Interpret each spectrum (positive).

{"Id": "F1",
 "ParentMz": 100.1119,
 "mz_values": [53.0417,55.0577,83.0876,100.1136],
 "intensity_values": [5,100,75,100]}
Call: Ion formula probably C6H14N+. A better scan would help confirm this. Retention 18.1 min.

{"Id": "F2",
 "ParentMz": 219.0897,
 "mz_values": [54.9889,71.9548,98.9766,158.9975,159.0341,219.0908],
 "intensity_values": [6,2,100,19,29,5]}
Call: Likely metal adduct ion. Retention 18.2 min.

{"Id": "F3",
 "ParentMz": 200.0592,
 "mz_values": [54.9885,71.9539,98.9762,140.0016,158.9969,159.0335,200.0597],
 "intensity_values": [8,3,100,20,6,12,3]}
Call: Reads as calcium adduct ion (CaC7H14NO3+). Retention 18.6 min.

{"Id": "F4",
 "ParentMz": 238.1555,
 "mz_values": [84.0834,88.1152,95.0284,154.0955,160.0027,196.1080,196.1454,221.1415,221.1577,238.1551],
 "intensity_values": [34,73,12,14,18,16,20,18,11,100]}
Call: Mass differences fit C2H2O to 196.1454, C3H6 to 196.1080. Retention 18.3 min.

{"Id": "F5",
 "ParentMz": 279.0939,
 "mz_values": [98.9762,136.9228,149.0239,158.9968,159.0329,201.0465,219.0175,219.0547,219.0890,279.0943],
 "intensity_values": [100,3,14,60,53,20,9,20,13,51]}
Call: The ion is C18H16OP+. Much of the strong signal is not assigned to this ion. Retention 18.0 min.

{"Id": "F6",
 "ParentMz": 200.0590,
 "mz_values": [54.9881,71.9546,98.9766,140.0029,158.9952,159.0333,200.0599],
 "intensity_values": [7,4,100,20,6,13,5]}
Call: Reads as calcium adduct ion (CaC7H14NO3+). Retention 18.2 min.

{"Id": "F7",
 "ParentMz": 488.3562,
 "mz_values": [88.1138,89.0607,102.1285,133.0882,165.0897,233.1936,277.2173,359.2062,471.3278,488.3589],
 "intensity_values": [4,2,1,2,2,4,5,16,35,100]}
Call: Small ions: 89.0607 C4H9O2+. Tentative formulas, best first: C24H51NNaO7+ (69% of fragment height); C30H50NO2S+ (69% of fragment height). Retention 16.9 min.

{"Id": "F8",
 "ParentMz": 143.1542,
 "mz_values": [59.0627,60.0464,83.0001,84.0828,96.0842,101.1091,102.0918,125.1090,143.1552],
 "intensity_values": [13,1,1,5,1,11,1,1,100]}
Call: Ion formula probably C8H19N2+. This spectrum alone may not be enough to confirm it. Retention 18.0 min.

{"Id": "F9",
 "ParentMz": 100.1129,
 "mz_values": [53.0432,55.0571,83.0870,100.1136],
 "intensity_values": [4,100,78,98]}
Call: The ion is C6H14N+. Retention 17.9 min.

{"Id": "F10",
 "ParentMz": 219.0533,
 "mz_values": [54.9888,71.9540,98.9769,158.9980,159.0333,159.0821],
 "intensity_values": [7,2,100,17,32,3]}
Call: Likely metal adduct ion. Retention 18.0 min.

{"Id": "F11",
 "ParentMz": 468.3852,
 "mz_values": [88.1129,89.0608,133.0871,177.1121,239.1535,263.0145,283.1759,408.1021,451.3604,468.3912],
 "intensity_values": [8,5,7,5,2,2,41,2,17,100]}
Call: Mass differences fit NH3 to 451.3604. Small ions: 133.0871 C6H13O3+, 89.0608 C4H9O2+, 88.1129 C5H14N+. Retention 16.7 min.

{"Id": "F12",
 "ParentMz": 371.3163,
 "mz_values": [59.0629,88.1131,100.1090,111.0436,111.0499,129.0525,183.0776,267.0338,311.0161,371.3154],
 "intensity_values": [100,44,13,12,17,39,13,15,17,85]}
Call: Ion formula probably C22H43O4+. This spectrum alone may not be enough to confirm it. Retention 18.5 min.

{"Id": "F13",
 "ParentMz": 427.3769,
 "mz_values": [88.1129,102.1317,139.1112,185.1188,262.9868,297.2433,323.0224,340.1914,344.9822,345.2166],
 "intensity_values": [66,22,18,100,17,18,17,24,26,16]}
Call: Ion C26H51O4+, likely [M+H]+ of C26H50O4; structure open. Retention 15.3 min.

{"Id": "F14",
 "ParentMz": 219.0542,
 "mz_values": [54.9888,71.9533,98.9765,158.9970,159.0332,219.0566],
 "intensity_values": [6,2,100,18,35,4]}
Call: Likely metal adduct ion. Retention 18.4 min.

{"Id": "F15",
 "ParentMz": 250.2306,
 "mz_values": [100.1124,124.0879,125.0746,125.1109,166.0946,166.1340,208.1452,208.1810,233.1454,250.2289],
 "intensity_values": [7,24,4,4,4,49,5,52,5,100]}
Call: No annotation. Retention 18.2 min.

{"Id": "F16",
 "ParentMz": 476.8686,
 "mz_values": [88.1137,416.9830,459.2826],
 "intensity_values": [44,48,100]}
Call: Likely inorganic or metal-containing ion. A better scan would help confirm this. Retention 17.2 min.

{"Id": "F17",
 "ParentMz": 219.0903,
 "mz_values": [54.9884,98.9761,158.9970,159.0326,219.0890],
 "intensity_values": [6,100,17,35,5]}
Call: Likely metal adduct ion. Retention 18.6 min.

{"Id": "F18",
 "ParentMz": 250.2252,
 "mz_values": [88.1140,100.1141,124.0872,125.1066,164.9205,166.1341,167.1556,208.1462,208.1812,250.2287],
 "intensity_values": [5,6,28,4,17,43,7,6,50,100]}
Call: Unassigned. Retention 17.9 min.

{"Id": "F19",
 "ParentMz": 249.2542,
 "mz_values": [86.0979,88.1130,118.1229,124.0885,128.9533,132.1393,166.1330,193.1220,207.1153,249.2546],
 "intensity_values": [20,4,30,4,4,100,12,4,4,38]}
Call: Small ions: 132.1393 C7H18NO+, 118.1229 C6H16NO+. Retention 17.8 min.

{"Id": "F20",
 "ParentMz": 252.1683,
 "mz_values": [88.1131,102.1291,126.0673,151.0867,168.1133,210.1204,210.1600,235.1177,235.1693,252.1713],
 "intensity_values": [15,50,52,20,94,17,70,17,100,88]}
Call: Small ions: 88.1131 C5H14N+. Retention 19.0 min.

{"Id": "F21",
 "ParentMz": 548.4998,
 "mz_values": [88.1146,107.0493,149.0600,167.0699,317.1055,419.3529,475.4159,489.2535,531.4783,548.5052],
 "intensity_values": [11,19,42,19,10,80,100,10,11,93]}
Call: Likely Irganox 1076, CCCCCCCCCCCCCCCCCCOC(=O)CCc1cc(C(C)(C)C)c(O)c(C(C)(C)C)c1 or a close isomer (C35H62O3, [M+NH4]+). Retention 17.5 min.
Ranked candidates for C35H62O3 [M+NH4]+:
  Irganox 1076, CCCCCCCCCCCCCCCCCCOC(=O)CCc1cc(C(C)(C)C)c(O)c(C(C)(C)C)c1 (0.38)
  octadecyl 3-(2,3-ditert-butyl-4-hydroxyphenyl)propanoate, CCCCCCCCCCCCCCCCCCOC(=O)CCc1ccc(O)c(C(C)(C)C)c1C(C)(C)C (0.03)
  none of these (0.59)
Annotated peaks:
  107.0493 C7H7O+
  149.0600 C9H9O2+
  167.0699 C9H11O3+
  419.3529 C27H47O3+
  475.4159 C31H55O3+ (C4H11N lost)
  531.4783 C35H63O3+ (NH3 lost)
  548.5052 C35H66NO3+ precursor

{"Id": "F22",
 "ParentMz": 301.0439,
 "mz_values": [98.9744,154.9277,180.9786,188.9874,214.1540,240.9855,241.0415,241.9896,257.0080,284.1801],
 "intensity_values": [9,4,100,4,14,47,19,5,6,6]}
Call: Likely inorganic or metal-containing ion. Retention 18.4 min.

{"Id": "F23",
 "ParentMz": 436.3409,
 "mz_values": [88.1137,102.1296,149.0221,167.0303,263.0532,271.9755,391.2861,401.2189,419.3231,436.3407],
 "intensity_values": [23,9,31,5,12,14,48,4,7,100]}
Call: The ion is C26H46NO4+. A better scan would help confirm this. Retention 16.2 min.

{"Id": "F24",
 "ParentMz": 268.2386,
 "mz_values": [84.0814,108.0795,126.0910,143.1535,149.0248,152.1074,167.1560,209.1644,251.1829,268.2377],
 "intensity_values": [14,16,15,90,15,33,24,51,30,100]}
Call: Mass differences fit C3H9N to 209.1644. Small ions: 84.0814 C5H10N+. Retention 18.3 min.

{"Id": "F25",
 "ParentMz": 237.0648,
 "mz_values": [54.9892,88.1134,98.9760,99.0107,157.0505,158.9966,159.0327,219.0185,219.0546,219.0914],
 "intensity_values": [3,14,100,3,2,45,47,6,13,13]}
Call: Likely metal adduct ion. Retention 18.0 min.

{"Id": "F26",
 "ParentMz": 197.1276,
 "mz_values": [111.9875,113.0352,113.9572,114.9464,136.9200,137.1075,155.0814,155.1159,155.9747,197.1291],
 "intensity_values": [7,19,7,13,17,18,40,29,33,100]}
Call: Ion formula probably C10H17N2O2+. Another ion of the same compound would help confirm this. Retention 18.0 min.

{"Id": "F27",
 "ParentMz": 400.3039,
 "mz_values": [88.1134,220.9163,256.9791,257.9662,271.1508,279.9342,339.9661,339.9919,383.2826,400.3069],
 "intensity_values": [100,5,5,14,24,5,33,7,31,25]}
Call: Ion formula probably C22H42NO5+. A better scan would help confirm this. Retention 18.2 min.

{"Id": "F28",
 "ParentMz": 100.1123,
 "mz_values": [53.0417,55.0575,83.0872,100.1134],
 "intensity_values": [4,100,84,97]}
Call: The ion is C6H14N+. Retention 18.5 min.

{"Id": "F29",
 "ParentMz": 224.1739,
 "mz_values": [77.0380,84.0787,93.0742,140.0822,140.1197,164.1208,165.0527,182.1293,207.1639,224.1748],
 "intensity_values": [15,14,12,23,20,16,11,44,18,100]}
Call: Small ions: 77.0380 C6H5+. Retention 18.0 min.

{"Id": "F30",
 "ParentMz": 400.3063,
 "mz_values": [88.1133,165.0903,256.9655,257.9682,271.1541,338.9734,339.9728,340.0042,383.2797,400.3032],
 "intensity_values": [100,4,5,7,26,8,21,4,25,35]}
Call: Ion formula probably C22H42NO5+. This spectrum alone may not be enough to confirm it. Retention 19.1 min.

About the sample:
Organism or sample type: Mus musculus
Genotype: db/db
Health: diabetic
Material: plasma
Enos background: +/+
Dataset: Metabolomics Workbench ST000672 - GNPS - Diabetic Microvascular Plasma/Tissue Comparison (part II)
